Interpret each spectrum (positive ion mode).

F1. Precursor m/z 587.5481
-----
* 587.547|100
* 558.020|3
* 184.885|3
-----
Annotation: The ion is C36H72N2NaO2+. This ion alone may not settle the call. Retention time: 9.6 min.

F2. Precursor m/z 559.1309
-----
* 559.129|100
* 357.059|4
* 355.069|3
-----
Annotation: Reads as siloxane background ion. This scan alone may not settle the call. Retention time: 8.5 min.

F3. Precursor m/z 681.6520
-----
* 381.383|100 (C24H49N2O+)
* 645.630|75
* 646.633|36
* 382.387|26
* 364.357|19 (C24H46NO+)
* 100.111|7 (C6H14N+)
* 663.641|7
* 647.635|7
* 365.361|5
-----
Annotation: [M+H]+ of C42H84N2O4; a weak lead is CCCCCCC(O)CCCCCCCCCCC(=O)NCCCCCCNC(=O)CCCCCCCCCCC(O)CCCCCC or something close to it. Class: Fatty Acyls. Retention time: 9.1 min.
Structure candidates for C42H84N2O4 [M+H]+, most likely first: CCCCCCC(O)CCCCCCCCCCC(=O)NCCCCCCNC(=O)CCCCCCCCCCC(O)CCCCCC, p=0.51 | CCCCCCCCC(O)CCCCCCCCC(=O)NCCCCCCNC(=O)CCCCCCCCC(O)CCCCCCCC, p=0.04 | other, p=0.45

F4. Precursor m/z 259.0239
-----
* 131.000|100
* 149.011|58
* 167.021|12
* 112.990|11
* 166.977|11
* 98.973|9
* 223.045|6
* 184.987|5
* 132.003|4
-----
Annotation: Reads as metal adduct ion. Retention time: 8.0 min.

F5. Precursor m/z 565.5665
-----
* 310.309|100 (C20H40NO+)
* 282.278|80 (C18H36NO+)
* 327.337|26 (C20H43N2O+)
* 299.306|21
* 311.314|20
* 309.326|18 (C20H41N2+)
* 283.281|17
* 281.294|11 (C18H37N2+)
* 565.569|10
* 300.306|8
* 328.337|4
-----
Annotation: [M+H]+ of C36H72N2O2; a weak lead is N-[2-(hexadecanoylamino)ethyl]octadecanamide, CCCCCCCCCCCCCCCCCC(=O)NCCNC(=O)CCCCCCCCCCCCCCC or something close to it. This scan alone may not settle the call. Retention time: 9.6 min.
Structure candidates for C36H72N2O2 [M+H]+, most likely first: N-[2-(hexadecanoylamino)ethyl]octadecanamide, CCCCCCCCCCCCCCCCCC(=O)NCCNC(=O)CCCCCCCCCCCCCCC, p=0.68 | other, p=0.32

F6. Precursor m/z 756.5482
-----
* 184.072|100 (C5H15NO4P+)
* 756.550|25 (C42H79NO8P+ precursor)
* 146.982|19 (C4H4O4P+)
* 697.480|15 (C39H70O8P+ (C3H9N lost))
* 551.503|13 (C35H67O4+)
* 185.076|11
* 573.495|8
* 574.479|6 (C36H64NO4+ (C6H15O4P lost))
* 698.493|6
* 552.505|4
-----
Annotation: C42H79NO8P+; most likely C42H78NO8P as [M+H]+. No structure assigned. Class: Glycerophospholipids. Retention time: 8.3 min.

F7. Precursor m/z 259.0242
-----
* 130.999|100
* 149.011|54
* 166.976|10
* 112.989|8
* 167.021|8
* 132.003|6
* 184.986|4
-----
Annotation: Reads as metal adduct ion. Retention time: 7.0 min.

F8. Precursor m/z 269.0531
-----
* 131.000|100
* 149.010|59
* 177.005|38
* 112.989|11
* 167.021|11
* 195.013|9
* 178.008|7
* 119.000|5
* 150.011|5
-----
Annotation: Reads as metal adduct ion. Retention time: 5.9 min.

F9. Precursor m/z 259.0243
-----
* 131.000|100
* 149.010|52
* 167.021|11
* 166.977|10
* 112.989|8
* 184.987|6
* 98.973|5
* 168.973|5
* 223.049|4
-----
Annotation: Reads as metal adduct ion. Retention time: 7.5 min.

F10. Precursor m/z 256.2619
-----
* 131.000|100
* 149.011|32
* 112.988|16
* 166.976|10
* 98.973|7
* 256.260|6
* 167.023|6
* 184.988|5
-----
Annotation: The ion is C16H34NO+. This scan alone may not settle the call. Some main peaks are unassigned, so the spectrum may be mixed. Retention time: 7.8 min.

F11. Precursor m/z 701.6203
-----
* 384.326|100 (C26H42NO+)
* 401.352|45 (C26H45N2O+)
* 385.329|29
* 665.599|29
* 666.603|15
* 402.356|12
* 355.299|9 (C25H39O+)
* 386.333|4
-----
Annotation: Ion formula probably C44H81N2O4+. Class: Fatty Acyls. Retention time: 9.1 min.
Structure candidates for C44H80N2O4 [M+H]+, most likely first: CCCCCCC(O)CCCCCCCCCCC(=O)NCc1cccc(CNC(=O)CCCCCCCCCCC(O)CCCCCC)c1, p=0.28 | CCCCCCC(O)CCCCCCCCCCC(=O)NCc1ccc(CNC(=O)CCCCCCCCCCC(O)CCCCCC)cc1, p=0.17 | CCCCCCCC(O)CCCCCCCCCC(=O)NCc1cccc(CNC(=O)CCCCCCCCCC(O)CCCCCCC)c1, p=0.03 | other, p=0.52

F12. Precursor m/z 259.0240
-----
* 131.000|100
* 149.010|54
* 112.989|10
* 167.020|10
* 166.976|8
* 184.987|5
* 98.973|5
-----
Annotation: Reads as metal adduct ion. Retention time: 6.4 min.

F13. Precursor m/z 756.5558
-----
* 184.072|100
* 146.980|21
* 756.555|20
* 697.476|13 (C39H70O8P+ (C3H9N lost))
* 551.502|10 (C35H67O4+)
* 573.491|6
* 698.483|4
-----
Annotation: C42H79NO8P+; most likely C42H78NO8P as [M+H]+. No structure assigned. Class: Glycerophospholipids. Retention time: 8.4 min.

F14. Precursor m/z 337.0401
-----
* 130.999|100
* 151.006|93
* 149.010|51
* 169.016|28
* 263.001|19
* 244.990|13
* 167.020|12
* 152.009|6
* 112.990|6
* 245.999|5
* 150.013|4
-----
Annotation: Reads as metal adduct ion. Retention time: 6.0 min.

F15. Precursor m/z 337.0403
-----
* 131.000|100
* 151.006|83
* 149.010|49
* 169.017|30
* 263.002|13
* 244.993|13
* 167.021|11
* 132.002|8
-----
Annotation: Reads as metal adduct ion. Retention time: 5.4 min.

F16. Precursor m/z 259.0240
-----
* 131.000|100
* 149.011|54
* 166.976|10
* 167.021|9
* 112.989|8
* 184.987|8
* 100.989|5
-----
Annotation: Reads as metal adduct ion. Retention time: 5.9 min.

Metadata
Sample origin: Mus musculus
Instrument: maXis
Study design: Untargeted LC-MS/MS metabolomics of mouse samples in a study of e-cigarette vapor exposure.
Extract: methanol
Method: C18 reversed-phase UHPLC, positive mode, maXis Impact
Title: SEED - - E-cig
MassIVE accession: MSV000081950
